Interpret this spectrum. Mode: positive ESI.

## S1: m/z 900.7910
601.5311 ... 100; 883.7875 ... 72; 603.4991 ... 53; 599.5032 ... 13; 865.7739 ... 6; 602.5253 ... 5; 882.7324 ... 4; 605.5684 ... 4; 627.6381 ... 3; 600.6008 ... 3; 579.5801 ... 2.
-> Tentative composition C55H107NNaO6+. This ion alone may not settle the call. Eluted at 76.3 min.

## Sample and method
Organism or sample type: Mus musculus
Preparation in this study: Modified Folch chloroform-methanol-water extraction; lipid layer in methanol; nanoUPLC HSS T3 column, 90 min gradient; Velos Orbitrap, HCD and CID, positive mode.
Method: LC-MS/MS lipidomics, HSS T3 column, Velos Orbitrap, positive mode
Material: lung
Strain: C57BL/6J
Dataset: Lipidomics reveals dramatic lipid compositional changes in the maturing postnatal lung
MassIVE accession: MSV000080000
